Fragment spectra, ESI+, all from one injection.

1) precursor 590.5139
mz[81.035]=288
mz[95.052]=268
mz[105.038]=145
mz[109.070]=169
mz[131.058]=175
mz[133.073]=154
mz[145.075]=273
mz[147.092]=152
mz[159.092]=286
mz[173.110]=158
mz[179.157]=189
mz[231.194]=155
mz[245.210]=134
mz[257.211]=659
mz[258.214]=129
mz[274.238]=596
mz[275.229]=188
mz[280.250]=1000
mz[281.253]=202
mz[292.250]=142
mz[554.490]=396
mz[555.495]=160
Neutral losses: 2 H2O to 554.490. No formula scored well. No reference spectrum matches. RT = 603 s

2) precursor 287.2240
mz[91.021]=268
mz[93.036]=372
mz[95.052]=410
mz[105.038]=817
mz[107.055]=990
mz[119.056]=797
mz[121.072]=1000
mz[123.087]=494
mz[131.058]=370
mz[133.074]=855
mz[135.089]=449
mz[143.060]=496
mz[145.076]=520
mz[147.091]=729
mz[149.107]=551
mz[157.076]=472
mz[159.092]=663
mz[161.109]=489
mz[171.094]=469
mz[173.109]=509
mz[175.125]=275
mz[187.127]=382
By mass alone: 157.076 C10H9N2+, 149.107 C9H13N2+, 145.076 C9H9N2+. No formula scored well. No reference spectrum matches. RT = 558 s

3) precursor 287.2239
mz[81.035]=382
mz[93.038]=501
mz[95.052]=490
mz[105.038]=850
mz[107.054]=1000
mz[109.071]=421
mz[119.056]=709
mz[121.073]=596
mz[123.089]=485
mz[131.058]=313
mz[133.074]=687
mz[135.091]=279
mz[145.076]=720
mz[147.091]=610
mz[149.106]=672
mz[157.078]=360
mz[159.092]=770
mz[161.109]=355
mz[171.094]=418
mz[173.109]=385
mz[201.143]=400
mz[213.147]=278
By mass alone: 145.076 C9H9N2+. No formula scored well. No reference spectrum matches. RT = 563 s

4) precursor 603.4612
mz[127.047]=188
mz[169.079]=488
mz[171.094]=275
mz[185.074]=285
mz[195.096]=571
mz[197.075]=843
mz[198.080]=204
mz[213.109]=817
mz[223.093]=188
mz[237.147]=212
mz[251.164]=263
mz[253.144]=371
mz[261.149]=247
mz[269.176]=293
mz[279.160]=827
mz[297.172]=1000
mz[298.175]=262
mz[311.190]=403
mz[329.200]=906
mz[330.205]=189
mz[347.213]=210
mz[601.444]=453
No formula scored well. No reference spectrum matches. RT = 558 s

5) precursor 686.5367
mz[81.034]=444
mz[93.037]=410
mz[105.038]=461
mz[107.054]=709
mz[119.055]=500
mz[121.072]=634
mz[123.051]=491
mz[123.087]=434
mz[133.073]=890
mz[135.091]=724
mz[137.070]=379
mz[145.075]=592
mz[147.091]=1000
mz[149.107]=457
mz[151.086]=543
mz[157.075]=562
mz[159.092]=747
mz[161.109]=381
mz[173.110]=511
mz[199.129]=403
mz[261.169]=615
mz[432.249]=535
By mass alone: 151.086 C8H11N2O+, 149.107 C9H13N2+. No formula scored well. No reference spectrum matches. RT = 551 s

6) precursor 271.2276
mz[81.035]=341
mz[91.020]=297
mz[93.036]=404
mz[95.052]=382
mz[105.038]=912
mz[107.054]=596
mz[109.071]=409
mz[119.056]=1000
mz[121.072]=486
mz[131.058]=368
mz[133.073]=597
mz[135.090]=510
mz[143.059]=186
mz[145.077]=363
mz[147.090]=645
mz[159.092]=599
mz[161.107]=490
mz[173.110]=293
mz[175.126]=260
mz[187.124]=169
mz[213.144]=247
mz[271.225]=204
No formula scored well. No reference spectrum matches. RT = 566 s

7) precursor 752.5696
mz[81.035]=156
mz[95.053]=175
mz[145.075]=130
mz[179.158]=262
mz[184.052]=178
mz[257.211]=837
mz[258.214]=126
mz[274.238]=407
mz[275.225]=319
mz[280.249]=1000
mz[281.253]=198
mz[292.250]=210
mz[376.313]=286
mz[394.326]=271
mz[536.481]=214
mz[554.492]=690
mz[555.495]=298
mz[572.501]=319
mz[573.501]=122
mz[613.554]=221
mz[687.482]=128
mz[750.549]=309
Best ion formula, uncertain: C43H78NO9+. This ion alone may not settle the call. RT = 561 s

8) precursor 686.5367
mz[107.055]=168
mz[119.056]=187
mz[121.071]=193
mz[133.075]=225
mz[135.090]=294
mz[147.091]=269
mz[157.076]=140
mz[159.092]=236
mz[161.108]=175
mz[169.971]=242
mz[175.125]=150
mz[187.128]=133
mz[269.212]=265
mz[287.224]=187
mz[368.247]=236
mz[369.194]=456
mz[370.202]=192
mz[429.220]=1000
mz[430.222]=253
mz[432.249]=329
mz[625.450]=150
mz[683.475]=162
By mass alone: 157.076 C10H9N2+. No formula scored well. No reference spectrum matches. RT = 561 s

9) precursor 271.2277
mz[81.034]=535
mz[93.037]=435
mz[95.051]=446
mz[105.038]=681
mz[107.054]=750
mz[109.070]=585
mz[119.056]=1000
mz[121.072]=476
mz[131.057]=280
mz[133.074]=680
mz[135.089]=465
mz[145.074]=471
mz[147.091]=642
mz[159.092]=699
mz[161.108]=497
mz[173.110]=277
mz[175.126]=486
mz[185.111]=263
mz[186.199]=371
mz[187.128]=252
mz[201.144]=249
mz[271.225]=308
No formula scored well. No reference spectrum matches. RT = 570 s

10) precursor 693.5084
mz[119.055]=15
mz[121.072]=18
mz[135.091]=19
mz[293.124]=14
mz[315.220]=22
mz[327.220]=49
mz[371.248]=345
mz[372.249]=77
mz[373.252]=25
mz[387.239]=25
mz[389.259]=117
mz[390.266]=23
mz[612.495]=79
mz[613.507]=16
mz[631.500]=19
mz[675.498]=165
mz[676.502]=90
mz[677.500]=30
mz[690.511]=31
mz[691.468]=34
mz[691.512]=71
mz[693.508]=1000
Neutral losses: H2O to 675.498. No formula scored well. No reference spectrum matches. RT = 602 s

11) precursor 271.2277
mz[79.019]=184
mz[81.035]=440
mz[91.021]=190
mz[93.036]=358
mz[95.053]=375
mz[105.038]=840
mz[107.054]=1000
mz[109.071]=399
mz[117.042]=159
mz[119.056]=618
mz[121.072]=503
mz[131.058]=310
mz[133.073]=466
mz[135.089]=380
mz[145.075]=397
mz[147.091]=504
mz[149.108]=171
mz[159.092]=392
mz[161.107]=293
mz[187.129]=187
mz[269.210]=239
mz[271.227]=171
No formula scored well. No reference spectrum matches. RT = 567 s

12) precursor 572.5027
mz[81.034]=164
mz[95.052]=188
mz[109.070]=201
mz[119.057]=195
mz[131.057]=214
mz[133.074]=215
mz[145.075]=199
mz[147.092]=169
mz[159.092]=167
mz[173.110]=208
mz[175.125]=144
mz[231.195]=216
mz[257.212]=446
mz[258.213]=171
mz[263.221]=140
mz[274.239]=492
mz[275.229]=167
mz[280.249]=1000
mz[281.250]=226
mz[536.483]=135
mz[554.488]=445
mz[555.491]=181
By mass alone: 81.034 C5H5O+. No formula scored well. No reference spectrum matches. RT = 603 s

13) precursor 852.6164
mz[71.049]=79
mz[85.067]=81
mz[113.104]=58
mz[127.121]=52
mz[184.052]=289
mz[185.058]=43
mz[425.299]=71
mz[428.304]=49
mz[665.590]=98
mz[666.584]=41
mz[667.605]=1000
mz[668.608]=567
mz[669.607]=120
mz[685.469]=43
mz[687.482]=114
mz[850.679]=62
Best ion formula, uncertain: C48H87NO9P+. RT = 561 s

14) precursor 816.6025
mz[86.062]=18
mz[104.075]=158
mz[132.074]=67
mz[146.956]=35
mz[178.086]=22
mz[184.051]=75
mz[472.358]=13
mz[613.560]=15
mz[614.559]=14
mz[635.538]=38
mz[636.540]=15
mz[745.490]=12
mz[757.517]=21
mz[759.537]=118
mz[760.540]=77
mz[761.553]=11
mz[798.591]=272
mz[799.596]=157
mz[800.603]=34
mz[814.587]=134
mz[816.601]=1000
Neutral losses: H2O to 798.591, C4H8 to 760.540. No formula scored well. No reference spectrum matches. RT = 550 s

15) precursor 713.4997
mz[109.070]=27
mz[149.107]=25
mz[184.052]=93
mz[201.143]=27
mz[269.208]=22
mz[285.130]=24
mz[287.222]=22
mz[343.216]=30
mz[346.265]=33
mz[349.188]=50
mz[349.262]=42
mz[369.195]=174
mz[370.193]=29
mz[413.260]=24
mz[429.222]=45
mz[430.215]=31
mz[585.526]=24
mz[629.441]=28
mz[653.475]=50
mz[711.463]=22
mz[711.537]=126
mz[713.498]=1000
By mass alone: 149.107 C9H13N2+. No formula scored well. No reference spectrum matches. RT = 587 s

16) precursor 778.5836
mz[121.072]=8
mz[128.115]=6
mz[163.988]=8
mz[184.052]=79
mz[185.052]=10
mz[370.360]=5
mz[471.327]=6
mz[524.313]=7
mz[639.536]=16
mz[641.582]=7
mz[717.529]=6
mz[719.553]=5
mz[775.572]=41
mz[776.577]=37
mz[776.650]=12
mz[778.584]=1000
Best ion formula, uncertain: C43H81NNaO9+. This ion alone may not settle the call. RT = 593 s.
Assigned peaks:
184.052 = C12H8O2+•
639.536 = C42H71O4+
641.582 = C41H78NaO3+
717.529 = C41H74NaO8+ loss of C2H7NO

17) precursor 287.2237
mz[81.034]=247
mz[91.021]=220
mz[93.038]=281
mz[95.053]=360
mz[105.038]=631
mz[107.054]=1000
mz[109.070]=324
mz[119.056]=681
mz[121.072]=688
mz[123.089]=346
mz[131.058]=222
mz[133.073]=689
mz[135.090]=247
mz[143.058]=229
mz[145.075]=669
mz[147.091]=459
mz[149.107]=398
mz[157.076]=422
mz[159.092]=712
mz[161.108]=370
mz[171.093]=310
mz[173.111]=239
By mass alone: 157.076 C10H9N2+, 149.107 C9H13N2+. No formula scored well. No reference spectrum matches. RT = 553 s

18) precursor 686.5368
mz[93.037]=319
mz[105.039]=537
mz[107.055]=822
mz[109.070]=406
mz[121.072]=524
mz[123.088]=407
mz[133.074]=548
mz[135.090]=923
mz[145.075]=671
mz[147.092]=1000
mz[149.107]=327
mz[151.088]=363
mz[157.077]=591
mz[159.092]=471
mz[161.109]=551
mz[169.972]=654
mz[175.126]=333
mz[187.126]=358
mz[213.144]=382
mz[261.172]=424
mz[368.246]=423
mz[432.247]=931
By mass alone: 149.107 C9H13N2+. No formula scored well. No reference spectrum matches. RT = 550 s

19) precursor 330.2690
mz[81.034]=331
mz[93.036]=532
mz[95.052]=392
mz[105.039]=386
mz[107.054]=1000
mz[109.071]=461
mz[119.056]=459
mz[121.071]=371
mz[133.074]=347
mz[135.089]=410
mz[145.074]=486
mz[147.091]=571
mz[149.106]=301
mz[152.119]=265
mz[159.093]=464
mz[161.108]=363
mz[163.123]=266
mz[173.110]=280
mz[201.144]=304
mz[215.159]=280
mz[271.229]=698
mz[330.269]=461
By mass alone: 81.034 C5H5O+. No formula scored well. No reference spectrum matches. RT = 565 s

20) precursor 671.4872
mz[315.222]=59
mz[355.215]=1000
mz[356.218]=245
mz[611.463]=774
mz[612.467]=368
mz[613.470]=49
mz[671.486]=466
Best ion formula, uncertain: C39H68NaO7+. RT = 600 s

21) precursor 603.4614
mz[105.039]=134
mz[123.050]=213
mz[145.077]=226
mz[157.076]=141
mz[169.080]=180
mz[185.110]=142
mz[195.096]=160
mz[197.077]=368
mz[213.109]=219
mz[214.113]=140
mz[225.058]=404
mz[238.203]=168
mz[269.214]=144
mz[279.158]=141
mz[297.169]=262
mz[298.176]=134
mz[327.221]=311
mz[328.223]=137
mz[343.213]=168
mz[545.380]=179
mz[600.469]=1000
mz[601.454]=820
By mass alone: 157.076 C10H9N2+, 145.077 C9H9N2+. No formula scored well. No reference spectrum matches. RT = 560 s

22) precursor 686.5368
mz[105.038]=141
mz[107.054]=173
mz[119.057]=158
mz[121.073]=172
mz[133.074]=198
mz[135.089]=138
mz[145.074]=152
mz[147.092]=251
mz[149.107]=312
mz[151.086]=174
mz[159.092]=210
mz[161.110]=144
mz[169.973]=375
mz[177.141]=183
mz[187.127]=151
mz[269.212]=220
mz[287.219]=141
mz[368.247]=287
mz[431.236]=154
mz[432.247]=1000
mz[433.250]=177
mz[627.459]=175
By mass alone: 149.107 C9H13N2+. No formula scored well. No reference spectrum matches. RT = 545 s

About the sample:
Source: Sarcophyton trocheliophorum
MS platform: maXis
Extract: dichloromethane-methanol (1:1)
Material: soft coral crude extract
Latitude and longitude as deposited: 7.54 N, 134.47 E
Method: C18 reverse phase, ESI positive, maXis
Setting: West Channel
Study: Sarcophyton coral samples from Palau
Keywords: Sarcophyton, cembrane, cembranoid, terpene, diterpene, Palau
